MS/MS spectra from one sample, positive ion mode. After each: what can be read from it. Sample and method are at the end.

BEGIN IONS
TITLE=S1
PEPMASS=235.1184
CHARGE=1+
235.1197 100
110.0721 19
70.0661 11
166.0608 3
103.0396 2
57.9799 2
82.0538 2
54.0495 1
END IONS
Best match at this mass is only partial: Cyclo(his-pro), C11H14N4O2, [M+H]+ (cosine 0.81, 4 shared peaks). By mass alone: 103.0396 C4H7O3+, 70.0661 C4H8N+. Possible markers: 70.0661 (proline immonium). Elutes at 211 s.

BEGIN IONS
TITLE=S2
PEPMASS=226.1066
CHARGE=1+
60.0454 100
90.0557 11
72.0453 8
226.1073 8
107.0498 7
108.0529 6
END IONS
By mass alone: 107.0498 C7H7O+, 90.0557 C3H8NO2+, 72.0453 C3H6NO+, 60.0454 C2H6NO+. Elutes at 215 s.

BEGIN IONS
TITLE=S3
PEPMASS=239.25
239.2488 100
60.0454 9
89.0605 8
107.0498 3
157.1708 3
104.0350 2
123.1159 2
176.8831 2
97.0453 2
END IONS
By mass alone: 157.1708 C9H21N2+. Elutes at 217 s.

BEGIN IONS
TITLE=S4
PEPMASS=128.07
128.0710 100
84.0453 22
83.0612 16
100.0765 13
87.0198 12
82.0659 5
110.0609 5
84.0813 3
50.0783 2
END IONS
By mass alone: 110.0609 C6H8NO+, 100.0765 C5H10NO+, 84.0813 C5H10N+, 84.0453 C4H6NO+, 83.0612 C4H7N2+, 82.0659 C5H8N+. Possible markers: 84.0453 (glutamate or glutamine fragment). Elutes at 218 s.

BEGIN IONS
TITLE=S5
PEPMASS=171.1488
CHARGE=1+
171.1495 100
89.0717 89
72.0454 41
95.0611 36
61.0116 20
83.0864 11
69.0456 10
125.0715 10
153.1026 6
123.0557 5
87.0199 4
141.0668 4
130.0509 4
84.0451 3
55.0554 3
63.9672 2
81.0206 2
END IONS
By mass alone: 89.0717 C3H9N2O+, 83.0864 C6H11+, 72.0454 C3H6NO+, 69.0456 C3H5N2+. Elutes at 220 s.

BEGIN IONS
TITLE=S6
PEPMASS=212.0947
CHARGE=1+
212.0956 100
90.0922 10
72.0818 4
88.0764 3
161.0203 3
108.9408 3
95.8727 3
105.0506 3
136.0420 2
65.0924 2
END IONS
By mass alone: 90.0922 C4H12NO+, 88.0764 C4H10NO+, 72.0818 C4H10N+. Elutes at 221 s.

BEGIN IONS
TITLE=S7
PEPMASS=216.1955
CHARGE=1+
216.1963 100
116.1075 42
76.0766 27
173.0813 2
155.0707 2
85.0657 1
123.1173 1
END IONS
By mass alone: 76.0766 C3H10NO+. Elutes at 222 s.

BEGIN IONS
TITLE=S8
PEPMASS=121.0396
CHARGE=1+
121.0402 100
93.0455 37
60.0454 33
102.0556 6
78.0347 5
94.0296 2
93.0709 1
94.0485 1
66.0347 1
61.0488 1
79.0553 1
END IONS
By mass alone: 93.0455 C5H5N2+, 78.0347 C5H4N+, 60.0454 C2H6NO+. Elutes at 225 s.

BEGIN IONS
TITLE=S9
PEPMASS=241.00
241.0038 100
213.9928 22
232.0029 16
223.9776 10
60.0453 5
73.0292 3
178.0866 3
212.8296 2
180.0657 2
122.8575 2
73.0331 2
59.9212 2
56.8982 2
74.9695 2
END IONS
Unassigned. Elutes at 226 s.

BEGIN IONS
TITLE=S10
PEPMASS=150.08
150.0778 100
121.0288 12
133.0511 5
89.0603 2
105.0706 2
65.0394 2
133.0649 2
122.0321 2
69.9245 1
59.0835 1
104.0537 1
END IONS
By mass alone: 105.0706 C8H9+. Elutes at 227 s.

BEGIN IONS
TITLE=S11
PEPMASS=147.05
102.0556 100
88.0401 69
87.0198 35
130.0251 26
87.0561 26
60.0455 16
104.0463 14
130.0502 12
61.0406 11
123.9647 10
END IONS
Unassigned. Elutes at 227 s.

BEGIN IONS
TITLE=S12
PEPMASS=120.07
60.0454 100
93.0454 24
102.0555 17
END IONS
By mass alone: 93.0454 C5H5N2+. Elutes at 230 s.

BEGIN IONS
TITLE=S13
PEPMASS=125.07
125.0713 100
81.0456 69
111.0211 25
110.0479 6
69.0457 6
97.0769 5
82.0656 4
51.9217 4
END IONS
By mass alone: 97.0769 C5H9N2+, 82.0656 C5H8N+, 81.0456 C4H5N2+, 69.0457 C3H5N2+. Elutes at 233 s.

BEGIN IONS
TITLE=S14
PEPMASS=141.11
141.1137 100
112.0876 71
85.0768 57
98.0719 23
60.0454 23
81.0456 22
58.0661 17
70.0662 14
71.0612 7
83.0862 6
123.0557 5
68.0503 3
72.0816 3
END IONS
No annotation. Elutes at 234 s.

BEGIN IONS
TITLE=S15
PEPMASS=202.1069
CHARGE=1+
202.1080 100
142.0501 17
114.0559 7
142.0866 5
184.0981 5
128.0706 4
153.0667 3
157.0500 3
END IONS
By mass alone: 142.0501 C6H8NO3+, 114.0559 C5H8NO2+. Elutes at 239 s.

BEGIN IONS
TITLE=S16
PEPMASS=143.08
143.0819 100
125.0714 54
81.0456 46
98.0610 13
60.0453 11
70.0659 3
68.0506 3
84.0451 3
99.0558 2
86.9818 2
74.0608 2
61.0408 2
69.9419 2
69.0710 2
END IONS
By mass alone: 60.0453 C2H6NO+. Elutes at 239 s.

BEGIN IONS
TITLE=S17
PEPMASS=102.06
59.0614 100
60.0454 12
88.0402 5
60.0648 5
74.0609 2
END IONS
Unassigned. Elutes at 240 s.

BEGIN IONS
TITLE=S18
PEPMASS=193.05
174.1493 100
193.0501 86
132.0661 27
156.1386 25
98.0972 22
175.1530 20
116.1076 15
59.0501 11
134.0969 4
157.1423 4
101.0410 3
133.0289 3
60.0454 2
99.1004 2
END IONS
By mass alone: 132.0661 C5H10NO3+, 59.0501 C3H7O+. Elutes at 242 s.

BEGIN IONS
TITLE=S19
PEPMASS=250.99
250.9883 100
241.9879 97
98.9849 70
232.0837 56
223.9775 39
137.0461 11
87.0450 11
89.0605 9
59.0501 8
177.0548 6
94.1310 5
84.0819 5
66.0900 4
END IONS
Likely inorganic or metal-containing ion. This scan alone may not settle the call. Estimated probability 0.76. Elutes at 243 s.

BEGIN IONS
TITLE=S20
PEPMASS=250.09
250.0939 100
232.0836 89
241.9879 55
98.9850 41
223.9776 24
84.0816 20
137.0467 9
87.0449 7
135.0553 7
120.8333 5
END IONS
By mass alone: 87.0449 C4H7O2+, 84.0816 C5H10N+. Possible markers: 84.0816 (lysine or pipecolate immonium). Elutes at 244 s.

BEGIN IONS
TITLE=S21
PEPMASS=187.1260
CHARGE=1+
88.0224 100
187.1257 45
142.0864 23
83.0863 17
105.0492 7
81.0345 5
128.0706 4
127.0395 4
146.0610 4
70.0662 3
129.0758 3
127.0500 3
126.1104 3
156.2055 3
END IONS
By mass alone: 83.0863 C6H11+. Elutes at 245 s.

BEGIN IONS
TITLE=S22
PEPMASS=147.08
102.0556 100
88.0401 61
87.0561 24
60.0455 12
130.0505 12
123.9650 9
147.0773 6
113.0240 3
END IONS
No annotation. Elutes at 246 s.

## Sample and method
Mass spectrometer: Q Exactive
Preparation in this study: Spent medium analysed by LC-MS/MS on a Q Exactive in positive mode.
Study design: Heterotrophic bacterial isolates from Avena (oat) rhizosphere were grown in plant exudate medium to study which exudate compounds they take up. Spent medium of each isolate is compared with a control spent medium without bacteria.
This injection: run type: medium control; treatment: no bacteria (control); method: Q Exactive, positive mode, LC-MS/MS; material: spent medium
Study: Avena isolates exudates uptake
